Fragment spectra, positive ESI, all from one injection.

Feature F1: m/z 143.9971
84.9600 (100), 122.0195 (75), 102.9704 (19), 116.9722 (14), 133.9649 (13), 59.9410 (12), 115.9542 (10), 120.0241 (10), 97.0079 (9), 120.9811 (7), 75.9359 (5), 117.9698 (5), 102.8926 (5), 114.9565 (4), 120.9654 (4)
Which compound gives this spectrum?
Likely inorganic or metal-containing ion. This scan alone may not settle the call. Confidence 0.78. tR 0.3 min.

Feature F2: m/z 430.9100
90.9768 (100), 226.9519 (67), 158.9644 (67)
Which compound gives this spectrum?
Likely inorganic or metal-containing ion. Confidence 0.80. tR 0.3 min.

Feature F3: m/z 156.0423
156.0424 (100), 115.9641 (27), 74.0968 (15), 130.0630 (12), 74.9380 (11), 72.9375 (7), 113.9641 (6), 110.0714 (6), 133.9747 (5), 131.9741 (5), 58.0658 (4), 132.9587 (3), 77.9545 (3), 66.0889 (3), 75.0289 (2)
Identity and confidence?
Likely inorganic or metal-containing ion. This scan alone may not settle the call. Confidence 0.78. tR 0.2 min.

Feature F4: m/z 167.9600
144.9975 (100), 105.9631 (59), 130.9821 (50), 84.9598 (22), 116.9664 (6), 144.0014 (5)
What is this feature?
Likely inorganic or metal-containing ion. Confidence 0.80. tR 0.3 min.

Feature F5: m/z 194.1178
194.1178 (100, C11H16NO2+ precursor), 135.0442 (55, C8H7O2+ (loss of C3H9N)), 58.0657 (16, C3H8N+ (loss of C8H8O2)), 136.0476 (3)
Best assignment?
Tentatively (4-carboxyphenyl)methyl-trimethylazanium, C[N+](C)(C)Cc1ccc(C(=O)O)cc1 (C11H16NO2, [M]+). Confidence 0.58. tR 0.5 min.
Chance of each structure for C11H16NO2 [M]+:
  (4-carboxyphenyl)methyl-trimethylazanium, C[N+](C)(C)Cc1ccc(C(=O)O)cc1, p=58%
  (3-carboxyphenyl)methyl-trimethylazanium, C[N+](C)(C)Cc1cccc(C(=O)O)c1, p=6%
  not listed, p=36%

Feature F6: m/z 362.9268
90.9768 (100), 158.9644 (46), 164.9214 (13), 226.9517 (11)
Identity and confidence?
Probably not a sample metabolite as such: salt cluster ion, C5H5O10Na6+. Confidence 0.94. tR 0.3 min.

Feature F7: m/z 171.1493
171.1494 (100, C9H19N2O+ precursor), 89.0711 (90, C3H9N2O+ (loss of C6H10)), 148.9771 (72), 72.0448 (53, C3H6NO+ (loss of C6H13N)), 130.9667 (24), 83.0859 (16, C6H11+ (loss of C3H8N2O)), 89.9400 (14), 125.9614 (8), 107.9504 (6), 148.0182 (6), 147.9685 (5), 141.9718 (4), 166.1034 (4)
Which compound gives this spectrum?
Tentatively 3-Cyclohexyl-1,1-dimethylurea, CN(C)C(=O)NC1CCCCC1 (C9H18N2O, [M+H]+). Confidence 0.59. tR 0.6 min.
Chance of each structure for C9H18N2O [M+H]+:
  3-Cyclohexyl-1,1-dimethylurea, CN(C)C(=O)NC1CCCCC1, p=59%
  not listed, p=41%

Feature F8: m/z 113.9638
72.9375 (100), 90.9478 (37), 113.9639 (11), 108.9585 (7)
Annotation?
Probably not a sample metabolite as such: iron adduct ion, FeC2H4NO+. Confidence 0.97. tR 0.2 min.

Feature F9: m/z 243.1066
182.0538 (100, C5H9N3NaO3+ (loss of C2H7NO)), 139.0479 (53, C4H8N2NaO2+ (loss of C3H8N2O2)), 243.1063 (46, C7H16N4NaO4+ precursor), 114.0507 (5), 84.9598 (5), 127.0485 (4, C3H8N2NaO2+ (loss of C4H8N2O2))
What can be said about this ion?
Best ion formula, uncertain: C7H16N4NaO4+. Confidence 0.54. tR 0.4 min.

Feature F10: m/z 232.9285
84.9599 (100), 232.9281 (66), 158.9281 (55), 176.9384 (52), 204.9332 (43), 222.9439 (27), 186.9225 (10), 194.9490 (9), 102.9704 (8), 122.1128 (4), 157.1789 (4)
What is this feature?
Likely inorganic or metal-containing ion. Confidence 0.80. tR 0.6 min.

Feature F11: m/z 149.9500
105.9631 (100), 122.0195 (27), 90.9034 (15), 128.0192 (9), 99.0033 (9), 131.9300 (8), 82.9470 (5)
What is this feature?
Likely inorganic or metal-containing ion. Confidence 0.80. tR 0.3 min.

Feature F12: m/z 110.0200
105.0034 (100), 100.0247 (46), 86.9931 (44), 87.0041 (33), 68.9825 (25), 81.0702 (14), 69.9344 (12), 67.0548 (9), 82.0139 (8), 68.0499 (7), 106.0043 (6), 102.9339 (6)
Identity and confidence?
No formula scored well. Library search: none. tR 0.4 min.

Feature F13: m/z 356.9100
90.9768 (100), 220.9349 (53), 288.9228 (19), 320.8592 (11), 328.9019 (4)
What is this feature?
Likely inorganic or metal-containing ion. Confidence 0.80. tR 0.2 min.

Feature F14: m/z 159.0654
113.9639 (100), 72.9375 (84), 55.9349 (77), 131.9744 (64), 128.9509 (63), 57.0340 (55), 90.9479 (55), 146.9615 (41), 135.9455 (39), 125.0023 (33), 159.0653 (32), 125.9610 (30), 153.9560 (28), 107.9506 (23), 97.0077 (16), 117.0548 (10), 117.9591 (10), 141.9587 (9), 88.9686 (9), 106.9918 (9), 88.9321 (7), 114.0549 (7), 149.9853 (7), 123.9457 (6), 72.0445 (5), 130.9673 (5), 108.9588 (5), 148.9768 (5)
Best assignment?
Best ion formula, uncertain: C7H11O4+. This scan alone may not settle the call. Some main peaks are unassigned, so the spectrum may be mixed. tR 0.5 min.

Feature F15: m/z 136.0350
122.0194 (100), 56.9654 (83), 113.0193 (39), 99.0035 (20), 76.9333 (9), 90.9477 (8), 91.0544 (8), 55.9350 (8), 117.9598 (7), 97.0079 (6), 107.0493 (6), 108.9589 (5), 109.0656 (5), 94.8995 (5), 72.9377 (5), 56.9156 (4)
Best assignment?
No formula scored well. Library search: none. tR 0.4 min.

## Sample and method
MS platform: Q Exactive
Study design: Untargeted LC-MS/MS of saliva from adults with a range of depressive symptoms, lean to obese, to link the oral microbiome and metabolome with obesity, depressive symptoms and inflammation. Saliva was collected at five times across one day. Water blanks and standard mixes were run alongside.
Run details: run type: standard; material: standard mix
Data set: SEED - Saliva Dataset
